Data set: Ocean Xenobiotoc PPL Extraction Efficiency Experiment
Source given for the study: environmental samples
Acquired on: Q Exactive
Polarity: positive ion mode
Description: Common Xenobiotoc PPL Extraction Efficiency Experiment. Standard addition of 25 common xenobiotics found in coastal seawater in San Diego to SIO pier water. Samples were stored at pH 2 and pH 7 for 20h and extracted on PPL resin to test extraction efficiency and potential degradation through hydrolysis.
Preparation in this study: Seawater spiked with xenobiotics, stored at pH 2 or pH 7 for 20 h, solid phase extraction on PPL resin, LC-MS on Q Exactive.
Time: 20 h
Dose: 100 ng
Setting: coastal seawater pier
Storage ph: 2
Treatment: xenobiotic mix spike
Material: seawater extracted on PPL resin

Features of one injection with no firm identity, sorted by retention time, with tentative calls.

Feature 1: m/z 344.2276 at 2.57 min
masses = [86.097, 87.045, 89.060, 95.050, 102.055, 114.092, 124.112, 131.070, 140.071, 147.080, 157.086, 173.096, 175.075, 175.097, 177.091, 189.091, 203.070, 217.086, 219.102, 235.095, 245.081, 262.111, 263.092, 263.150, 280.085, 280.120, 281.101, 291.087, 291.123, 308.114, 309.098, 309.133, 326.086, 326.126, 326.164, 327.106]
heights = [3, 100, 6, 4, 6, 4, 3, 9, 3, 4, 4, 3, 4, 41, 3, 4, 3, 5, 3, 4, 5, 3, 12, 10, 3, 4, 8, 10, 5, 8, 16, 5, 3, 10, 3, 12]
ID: [M+NH4]+ of C14H30O8, probably heptaethylene glycol, OCCOCCOCCOCCOCCOCCOCCO. This scan alone may not settle the call. Estimated probability 0.79.
Peak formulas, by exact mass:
87.045 C4H7O2+
89.060 C4H9O2+ from *CCOCCO
95.050 C6H7O+
131.070 C6H11O3+
157.086 C8H13O3+ (C6H21NO5 lost)
175.097 C8H15O4+ (C6H19NO4 lost)
263.150 C12H23O6+ (C2H11NO2 lost)
Structure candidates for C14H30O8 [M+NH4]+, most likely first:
heptaethylene glycol, OCCOCCOCCOCCOCCOCCOCCO (0.79)
not listed (0.21)

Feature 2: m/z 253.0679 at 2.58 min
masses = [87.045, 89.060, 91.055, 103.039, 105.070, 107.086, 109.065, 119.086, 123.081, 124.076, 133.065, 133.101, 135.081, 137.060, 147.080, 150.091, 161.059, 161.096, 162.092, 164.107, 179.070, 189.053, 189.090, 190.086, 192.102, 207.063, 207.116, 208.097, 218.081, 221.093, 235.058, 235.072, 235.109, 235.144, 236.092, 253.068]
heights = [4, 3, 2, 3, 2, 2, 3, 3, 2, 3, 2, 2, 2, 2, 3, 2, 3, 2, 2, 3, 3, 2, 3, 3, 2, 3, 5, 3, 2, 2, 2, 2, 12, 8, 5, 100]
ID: Neutral losses: H2O to 235.058, CH2O2 to 207.063, CH2O2 + H2O to 189.053. Small ions: 137.060 C8H9O2+, 109.065 C7H9O+, 103.039 C4H7O3+, 91.055 C7H7+, 89.060 C4H9O2+, 87.045 C4H7O2+. Possible markers: 91.055 (benzyl or tropylium), 89.060 (polyethylene glycol unit).

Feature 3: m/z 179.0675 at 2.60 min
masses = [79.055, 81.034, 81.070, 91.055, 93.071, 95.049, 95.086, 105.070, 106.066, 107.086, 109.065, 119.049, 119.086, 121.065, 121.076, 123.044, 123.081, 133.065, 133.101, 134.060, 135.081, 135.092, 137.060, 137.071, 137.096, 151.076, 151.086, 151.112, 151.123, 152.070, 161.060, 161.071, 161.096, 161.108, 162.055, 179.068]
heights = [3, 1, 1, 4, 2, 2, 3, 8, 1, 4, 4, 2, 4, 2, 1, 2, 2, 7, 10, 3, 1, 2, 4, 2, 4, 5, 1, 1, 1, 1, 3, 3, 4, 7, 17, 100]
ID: Ion formula probably C8H12NaO3+.

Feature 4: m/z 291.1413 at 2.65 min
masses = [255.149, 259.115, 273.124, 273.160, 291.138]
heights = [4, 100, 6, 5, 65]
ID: Tentative formulas, best first: C17H23O2S+ (score 0.34, explains 37%). Neutral losses: CH4O to 259.115.

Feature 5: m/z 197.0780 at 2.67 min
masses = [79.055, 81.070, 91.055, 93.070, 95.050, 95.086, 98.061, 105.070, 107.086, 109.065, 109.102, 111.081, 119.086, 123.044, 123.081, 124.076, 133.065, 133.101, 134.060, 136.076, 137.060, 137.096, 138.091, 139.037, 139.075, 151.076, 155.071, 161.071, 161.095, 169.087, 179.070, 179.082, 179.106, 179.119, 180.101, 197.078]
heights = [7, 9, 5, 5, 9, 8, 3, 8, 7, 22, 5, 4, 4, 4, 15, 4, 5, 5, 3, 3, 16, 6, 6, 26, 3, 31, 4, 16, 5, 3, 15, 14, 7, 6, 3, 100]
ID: Ion formula probably C8H14NaO4+. Another ion of the same compound would help confirm this. Estimated probability 0.80.
Peak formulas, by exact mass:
79.055 C6H7+ (C2H7NaO4 lost)
81.070 C6H9+ (C2H5NaO4 lost)
91.055 C7H7+ (CH7NaO4 lost)
93.070 C7H9+ (CH5NaO4 lost)
95.050 C6H7O+ (C2H7NaO3 lost)
95.086 C7H11+ (CH3NaO4 lost)
105.070 C8H9+ (H5NaO4 lost)
109.065 C7H9O+ (CH5NaO3 lost)
111.081 C7H11O+ (CH3NaO3 lost)
123.044 C7H7O2+ (CH7NaO2 lost)
137.060 C8H9O2+ (H5NaO2 lost)
139.037 C5H8NaO3+ (C3H6O lost)
139.075 C8H11O2+ (H3NaO2 lost)
155.071 C8H11O3+ (H3NaO lost)
197.078 C8H14NaO4+ (precursor)

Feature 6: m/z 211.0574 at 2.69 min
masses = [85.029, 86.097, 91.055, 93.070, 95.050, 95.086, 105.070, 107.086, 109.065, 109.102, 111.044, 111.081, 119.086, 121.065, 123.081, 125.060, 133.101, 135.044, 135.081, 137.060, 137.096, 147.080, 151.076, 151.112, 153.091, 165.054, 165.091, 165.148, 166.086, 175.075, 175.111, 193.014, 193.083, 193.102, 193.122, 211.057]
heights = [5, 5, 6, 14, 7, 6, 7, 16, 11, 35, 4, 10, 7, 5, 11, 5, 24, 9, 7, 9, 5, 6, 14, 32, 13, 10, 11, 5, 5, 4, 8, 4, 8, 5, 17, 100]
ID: Small ions: 125.060 C7H9O2+, 111.081 C7H11O+, 111.044 C6H7O2+, 109.065 C7H9O+, 95.050 C6H7O+, 85.029 C4H5O2+.

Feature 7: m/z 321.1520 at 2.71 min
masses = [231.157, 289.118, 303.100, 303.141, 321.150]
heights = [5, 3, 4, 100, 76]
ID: Ion formula probably C17H22NO5+. The selected precursor is its M+1 isotope peak.

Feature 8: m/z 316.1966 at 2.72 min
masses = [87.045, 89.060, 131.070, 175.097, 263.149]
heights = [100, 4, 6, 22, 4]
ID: Ion formula probably C12H30NO8+. Estimated probability 0.66.
Peak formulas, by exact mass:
87.045 C4H7O2+
131.070 C6H11O3+ (C6H19NO5 lost)
263.149 C12H23O6+ (2 H2O + NH3 lost)

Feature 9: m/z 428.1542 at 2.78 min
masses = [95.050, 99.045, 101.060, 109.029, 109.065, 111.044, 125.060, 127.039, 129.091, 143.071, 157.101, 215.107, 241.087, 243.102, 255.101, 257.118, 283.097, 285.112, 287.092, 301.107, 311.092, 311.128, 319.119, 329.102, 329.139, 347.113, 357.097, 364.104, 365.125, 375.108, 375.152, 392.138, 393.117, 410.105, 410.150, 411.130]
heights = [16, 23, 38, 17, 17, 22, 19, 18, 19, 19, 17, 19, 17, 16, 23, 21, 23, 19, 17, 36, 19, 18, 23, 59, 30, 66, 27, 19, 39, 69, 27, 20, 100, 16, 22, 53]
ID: Neutral losses: H2O + NH3 to 393.117. Small ions: 143.071 C7H11O3+, 129.091 C7H13O2+, 127.039 C6H7O3+, 125.060 C7H9O2+, 111.044 C6H7O2+, 109.065 C7H9O+, 109.029 C6H5O2+, 101.060 C5H9O2+, 99.045 C5H7O2+, 95.050 C6H7O+.

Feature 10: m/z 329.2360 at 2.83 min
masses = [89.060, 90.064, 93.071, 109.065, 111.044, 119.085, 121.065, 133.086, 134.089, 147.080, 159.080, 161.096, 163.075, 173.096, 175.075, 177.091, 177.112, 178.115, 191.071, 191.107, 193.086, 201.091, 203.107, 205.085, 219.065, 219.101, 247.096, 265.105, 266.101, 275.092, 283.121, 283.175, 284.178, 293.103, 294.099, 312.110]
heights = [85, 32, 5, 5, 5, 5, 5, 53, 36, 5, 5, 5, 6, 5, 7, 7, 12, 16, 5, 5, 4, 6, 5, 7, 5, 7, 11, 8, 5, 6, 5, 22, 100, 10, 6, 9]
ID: Ion formula probably C14H34NO7+. The selected precursor is its M+1 isotope peak.

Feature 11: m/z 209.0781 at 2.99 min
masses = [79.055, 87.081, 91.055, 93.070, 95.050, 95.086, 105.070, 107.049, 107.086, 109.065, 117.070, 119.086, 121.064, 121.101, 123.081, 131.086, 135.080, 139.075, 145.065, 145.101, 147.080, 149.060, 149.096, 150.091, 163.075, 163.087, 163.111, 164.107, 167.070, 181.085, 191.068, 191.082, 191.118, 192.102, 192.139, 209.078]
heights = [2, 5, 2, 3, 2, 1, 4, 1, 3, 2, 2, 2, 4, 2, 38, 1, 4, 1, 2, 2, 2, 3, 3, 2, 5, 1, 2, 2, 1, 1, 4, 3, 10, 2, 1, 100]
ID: Likely formula C9H14O4 ([M+Na]+, ion C9H14NaO4+). Estimated probability 0.75.
Peak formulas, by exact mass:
79.055 C6H7+ (C3H7NaO4 lost)
87.081 C5H11O+ (C4H3NaO3 lost)
91.055 C7H7+ (C2H7NaO4 lost)
93.070 C7H9+ (C2H5NaO4 lost)
95.050 C6H7O+ (C3H7NaO3 lost)
105.070 C8H9+ (CH5NaO4 lost)
107.086 C8H11+ (CH3NaO4 lost)
109.065 C7H9O+ (C2H5NaO3 lost)
117.070 C9H9+ (H5NaO4 lost)
121.064 C8H9O+ (CH5NaO3 lost)
135.080 C9H11O+ (H3NaO3 lost)
149.060 C9H9O2+ (H5NaO2 lost)
191.068 C9H12NaO3+ (H2O lost)
209.078 C9H14NaO4+ (precursor)

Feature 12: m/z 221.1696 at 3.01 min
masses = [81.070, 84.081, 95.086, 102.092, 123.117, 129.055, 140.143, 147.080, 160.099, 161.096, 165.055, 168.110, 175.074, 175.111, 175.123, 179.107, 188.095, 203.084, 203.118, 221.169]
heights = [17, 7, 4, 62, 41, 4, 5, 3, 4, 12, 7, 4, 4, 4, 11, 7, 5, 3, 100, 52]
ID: Small ions: 102.092 C5H12NO+.

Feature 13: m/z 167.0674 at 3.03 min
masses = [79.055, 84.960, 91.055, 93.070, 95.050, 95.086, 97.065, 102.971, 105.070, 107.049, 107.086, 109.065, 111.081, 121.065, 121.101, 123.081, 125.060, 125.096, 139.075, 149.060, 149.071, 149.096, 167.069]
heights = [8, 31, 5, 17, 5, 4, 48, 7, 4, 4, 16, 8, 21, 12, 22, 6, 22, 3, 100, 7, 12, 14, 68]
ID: Small ions: 125.060 C7H9O2+, 111.081 C7H11O+, 97.065 C6H9O+.

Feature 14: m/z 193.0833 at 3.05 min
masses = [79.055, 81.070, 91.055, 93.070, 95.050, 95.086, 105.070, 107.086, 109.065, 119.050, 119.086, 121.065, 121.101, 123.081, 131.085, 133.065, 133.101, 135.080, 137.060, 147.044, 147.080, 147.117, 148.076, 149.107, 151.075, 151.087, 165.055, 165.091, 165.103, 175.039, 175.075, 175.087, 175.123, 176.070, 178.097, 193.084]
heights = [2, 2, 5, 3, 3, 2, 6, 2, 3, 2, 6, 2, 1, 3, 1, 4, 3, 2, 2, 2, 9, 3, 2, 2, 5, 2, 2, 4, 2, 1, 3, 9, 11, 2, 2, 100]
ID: Ion formula probably C9H14NaO3+.

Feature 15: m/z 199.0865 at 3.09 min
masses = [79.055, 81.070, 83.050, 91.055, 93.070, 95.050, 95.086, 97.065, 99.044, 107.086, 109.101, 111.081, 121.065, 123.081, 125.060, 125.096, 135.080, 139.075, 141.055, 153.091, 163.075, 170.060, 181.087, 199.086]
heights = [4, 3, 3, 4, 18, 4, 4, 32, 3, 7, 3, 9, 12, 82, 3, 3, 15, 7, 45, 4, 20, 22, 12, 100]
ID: Likely formula C12H10N2O ([M+H]+, ion C12H11N2O+).
